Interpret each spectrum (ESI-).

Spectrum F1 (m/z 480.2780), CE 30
96.960 | 0.03 <HO4S->;
116.928 | 0.01;
283.264 | 0.05 <C18H35O2- (C8H7NO3S lost)>;
480.276 | 1.00 <C26H42NO5S- precursor>
Result: Ion formula probably C26H42NO5S-. Another ion of the same compound would help confirm this. (p = 0.67). RT 307 s.

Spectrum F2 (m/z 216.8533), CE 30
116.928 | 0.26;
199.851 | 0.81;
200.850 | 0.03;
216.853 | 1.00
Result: Reads as inorganic or metal-containing ion. (p = 0.80). RT 306 s.

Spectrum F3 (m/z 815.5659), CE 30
351.056 | 0.02;
407.135 | 0.01;
407.279 | 1.00 <C24H39O5->;
408.282 | 0.05
Result: Composition C48H79O10-; not identified further. This scan alone may not settle the call. (p = 0.96). RT 306 s.

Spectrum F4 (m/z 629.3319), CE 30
71.014 | 0.02;
85.029 | 0.05 <C4H5O2->;
95.014 | 0.02;
99.009 | 0.02;
103.003 | 0.02;
113.024 | 0.22 <C5H5O3->;
175.024 | 0.10 <C6H7O6->;
453.299 | 1.00 <C29H41O4- (C6H8O6 lost)>;
453.363 | 0.01;
454.303 | 0.06;
629.331 | 0.02 <C35H49O10- precursor>
Result: Ion formula probably C35H49O10-. (p = 0.66). RT 305 s.

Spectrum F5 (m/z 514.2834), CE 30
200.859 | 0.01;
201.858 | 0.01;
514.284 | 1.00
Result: Ion formula probably C26H44NO7S-. Possibly formed in the source. RT 308 s.

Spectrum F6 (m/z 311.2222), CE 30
139.113 | 0.04;
149.096 | 0.01;
171.103 | 0.07 <C9H15O3- (C9H16O lost)>;
181.123 | 0.01;
193.124 | 0.01;
211.134 | 0.35 <C12H19O3- (C6H12O lost)>;
223.169 | 0.01;
225.149 | 0.01;
275.202 | 0.02;
293.211 | 1.00 <C18H29O3- (H2O lost)>;
294.214 | 0.03;
311.222 | 0.19 <C18H31O4- precursor>
Result: Ion C18H31O4-, likely [M-H]- of C18H32O4; structure open. Likely class: Fatty Acyls. (p = 0.99). RT 308 s.

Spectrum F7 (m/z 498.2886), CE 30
116.929 | 0.04;
124.831 | 0.14;
419.313 | 0.11;
437.313 | 1.00 <C25H43NO5-•>;
438.308 | 0.05;
451.246 | 0.08;
453.302 | 0.05;
498.289 | 0.91 <C26H44NO6S- precursor>
Result: Ion formula probably C26H44NO6S-. This scan alone may not settle the call. (p = 0.72). RT 303 s.

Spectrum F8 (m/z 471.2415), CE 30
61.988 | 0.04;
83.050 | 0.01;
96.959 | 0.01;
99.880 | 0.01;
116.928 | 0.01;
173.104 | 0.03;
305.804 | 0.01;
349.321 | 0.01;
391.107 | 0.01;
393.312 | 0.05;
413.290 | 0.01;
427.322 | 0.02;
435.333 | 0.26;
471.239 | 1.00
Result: Composition C24H39O7S-; not identified further. This scan alone may not settle the call. The spectrum may be mixed. RT 305 s.

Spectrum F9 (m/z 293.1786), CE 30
96.960 | 0.07 <HO4S- (C14H28 lost)>;
185.118 | 0.01 <C10H17O3- (C4H12OS lost)>;
220.147 | 0.02;
221.155 | 0.05 <C14H21O2- (H8O2S lost)>;
236.105 | 0.06;
293.178 | 1.00 <C14H29O4S- precursor>
Result: Likely Myristyl sulfate, CCCCCCCCCCCCCCOS(=O)(=O)O or a close isomer (C14H30O4S, [M-H]-). (p = 0.79). RT 309 s.
Possible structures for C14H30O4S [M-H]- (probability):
- Myristyl sulfate, CCCCCCCCCCCCCCOS(=O)(=O)O (79%)
- other (21%)

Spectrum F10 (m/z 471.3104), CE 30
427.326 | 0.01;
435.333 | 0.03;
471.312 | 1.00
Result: Ion formula probably C29H43O5-. This scan alone may not settle the call. RT 307 s.

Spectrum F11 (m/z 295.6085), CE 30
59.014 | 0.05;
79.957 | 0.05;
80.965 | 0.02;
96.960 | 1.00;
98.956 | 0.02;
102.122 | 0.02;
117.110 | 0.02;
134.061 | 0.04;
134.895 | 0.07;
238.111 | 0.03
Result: Reads as inorganic or metal-containing ion. (p = 0.80). RT 302 s.

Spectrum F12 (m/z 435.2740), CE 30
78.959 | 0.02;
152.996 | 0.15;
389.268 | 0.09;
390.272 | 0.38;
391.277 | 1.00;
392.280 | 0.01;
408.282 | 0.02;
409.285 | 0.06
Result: Composition C25H39O6-; not identified further. This scan alone may not settle the call. Much of the strong signal is not assigned to this ion. RT 304 s.

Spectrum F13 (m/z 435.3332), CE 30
131.082 | 0.04 <C5H11N2O2->;
152.996 | 0.02;
173.104 | 0.12 <C6H13N4O2->;
349.321 | 0.03;
389.268 | 1.00 <C22H35N3O3-•>;
390.272 | 0.05;
393.311 | 0.16 <C23H41N2O3- (CH2N2 lost)>;
407.279 | 0.01;
418.306 | 0.02;
435.334 | 0.25 <C24H43N4O3- precursor>
Result: Likely the lipid FA 18:2 amide of arginine (C24H44N4O3, [M-H]-). (p = 0.72) The spectrum may be mixed. RT 309 s.

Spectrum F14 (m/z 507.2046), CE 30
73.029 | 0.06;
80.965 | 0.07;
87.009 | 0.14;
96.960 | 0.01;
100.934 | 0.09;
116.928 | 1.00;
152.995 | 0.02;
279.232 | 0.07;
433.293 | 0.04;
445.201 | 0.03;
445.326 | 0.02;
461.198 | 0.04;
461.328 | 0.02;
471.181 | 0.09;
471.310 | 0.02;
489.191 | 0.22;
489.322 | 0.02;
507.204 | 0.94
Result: No formula scored well. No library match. RT 304 s.

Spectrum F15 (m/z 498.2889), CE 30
74.025 | 0.19 <C2H4NO2->;
79.957 | 0.57;
80.965 | 0.34 <HO3S->;
116.928 | 0.11;
203.082 | 1.00;
297.198 | 0.06;
355.190 | 0.17;
370.259 | 0.87 <C20H36NO5- (C6H8OS lost)>;
385.201 | 0.10;
387.216 | 0.76 <C23H31O5- (C3H13NOS lost)>;
404.218 | 0.19;
417.226 | 0.16;
419.243 | 0.55 <C24H35O6- (C2H9NS lost)>;
419.317 | 0.17;
437.313 | 0.18 <C25H43NO5-•>;
455.323 | 0.16;
463.307 | 0.06;
498.289 | 0.50 <C26H44NO6S- precursor>
Result: Ion formula probably C26H44NO6S-. This scan alone may not settle the call. (p = 0.72). RT 307 s.

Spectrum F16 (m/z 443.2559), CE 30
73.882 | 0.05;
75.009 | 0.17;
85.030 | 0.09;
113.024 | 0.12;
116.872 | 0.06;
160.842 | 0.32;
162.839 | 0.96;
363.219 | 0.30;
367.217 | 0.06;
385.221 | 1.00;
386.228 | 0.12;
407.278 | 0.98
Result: Composition C24H40ClO5-; not identified further. Much of the strong signal is not assigned to this ion. RT 308 s.

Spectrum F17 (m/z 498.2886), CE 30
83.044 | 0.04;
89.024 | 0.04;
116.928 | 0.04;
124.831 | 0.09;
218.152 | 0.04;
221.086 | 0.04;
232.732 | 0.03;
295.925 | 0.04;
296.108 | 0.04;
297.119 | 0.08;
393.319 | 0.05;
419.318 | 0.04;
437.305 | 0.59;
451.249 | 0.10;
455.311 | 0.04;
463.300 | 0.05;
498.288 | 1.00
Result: Ion formula probably C26H44NO6S-. This scan alone may not settle the call. RT 303 s.

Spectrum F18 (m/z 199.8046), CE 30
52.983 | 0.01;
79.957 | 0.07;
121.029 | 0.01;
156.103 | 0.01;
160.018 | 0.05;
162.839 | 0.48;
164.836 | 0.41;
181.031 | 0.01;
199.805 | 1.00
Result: Reads as inorganic or metal-containing ion. (p = 0.80). RT 307 s.

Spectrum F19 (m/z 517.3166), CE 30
87.009 | 0.01;
449.315 | 0.01;
471.311 | 1.00 <C29H43O5- (CH2O2 lost)>;
472.316 | 0.04;
473.295 | 0.02
Result: Ion formula probably C30H45O7-. (p = 0.78). RT 302 s.

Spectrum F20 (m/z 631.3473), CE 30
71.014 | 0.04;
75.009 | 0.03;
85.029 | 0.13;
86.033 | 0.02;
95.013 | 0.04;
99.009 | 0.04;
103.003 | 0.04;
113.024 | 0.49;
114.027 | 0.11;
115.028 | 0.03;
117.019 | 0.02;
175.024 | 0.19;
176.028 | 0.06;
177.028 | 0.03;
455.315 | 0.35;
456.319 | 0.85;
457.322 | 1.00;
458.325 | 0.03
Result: Ion C35H51O10-, likely [M-H]- of C35H52O10; structure open. Much of the strong signal is not assigned to this ion. RT 304 s.

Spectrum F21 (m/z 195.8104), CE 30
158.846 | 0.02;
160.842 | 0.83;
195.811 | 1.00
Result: Reads as inorganic or metal-containing ion. (p = 0.80). RT 306 s.

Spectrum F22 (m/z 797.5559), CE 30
389.269 | 0.07 <C24H37O4->;
407.278 | 1.00 <C24H39O5->;
408.282 | 0.05
Result: Tentatively CC(CCC(=O)OC1CCC2(C)C(C1)CC(O)C1C2CC(O)C2(C)C(C(C)CCC(=O)O)CCC12)C1CCC2C3C(O)CC4CC(O)CCC4(C)C3CC(O)C12C or a related isomer (C48H78O9, [M-H]-). (p = 0.51). RT 304 s.
Possible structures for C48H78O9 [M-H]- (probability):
- CC(CCC(=O)OC1CCC2(C)C(C1)CC(O)C1C2CC(O)C2(C)C(C(C)CCC(=O)O)CCC12)C1CCC2C3C(O)CC4CC(O)CCC4(C)C3CC(O)C12C (38%)
- CC(CCC(=O)OC(=O)CCC(C)C1CCC2C3C(O)CC4CC(O)CCC4(C)C3CC(O)C12C)C1CCC2C3C(O)CC4CC(O)CCC4(C)C3CC(O)C12C (25%)
- other (37%)

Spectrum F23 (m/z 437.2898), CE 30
78.959 | 0.06;
80.965 | 0.01;
152.996 | 0.39;
171.006 | 0.02;
391.284 | 1.00 <C24H39O4- (CH2O2 lost)>;
392.288 | 0.04
Result: Composition C25H41O6-; not identified further. This scan alone may not settle the call. (p = 0.98). RT 302 s.

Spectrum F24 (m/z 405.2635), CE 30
80.965 | 0.01;
269.247 | 0.01 <C17H33O2- (C7H4O3 lost)>;
361.275 | 0.01 <C23H37O3- (CO2 lost)>;
405.263 | 1.00 <C24H37O5- precursor>
Result: Ion C24H37O5-, likely [M-H]- of C24H38O5; structure open. (p = 0.78). RT 303 s.
Possible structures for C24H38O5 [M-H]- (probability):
- 3-Dehydrocholic acid, CC(CCC(=O)O)C1CCC2C3C(O)CC4CC(=O)CCC4(C)C3CC(O)C12C (11%)
- other (89%)

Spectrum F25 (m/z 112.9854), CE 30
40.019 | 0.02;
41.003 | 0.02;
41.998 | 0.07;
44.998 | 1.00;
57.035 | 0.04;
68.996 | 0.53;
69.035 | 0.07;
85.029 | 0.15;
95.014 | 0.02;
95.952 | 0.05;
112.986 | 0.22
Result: Composition C2F3O2-; not identified further. Much of the strong signal is not assigned to this ion. RT 303 s.

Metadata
Organism or sample type: Mus musculus
Acquired on: Thermo Orbitrap Exploris 120
Study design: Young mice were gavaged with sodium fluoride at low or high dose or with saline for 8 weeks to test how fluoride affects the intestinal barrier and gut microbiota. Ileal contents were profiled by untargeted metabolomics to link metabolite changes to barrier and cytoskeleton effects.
Run details: dose: 24 mg/kg; time: 8 weeks; treatment: sodium fluoride (gavage); extract: 80% methanol-water; material: ileal contents; strain: C57BL/6J
Project: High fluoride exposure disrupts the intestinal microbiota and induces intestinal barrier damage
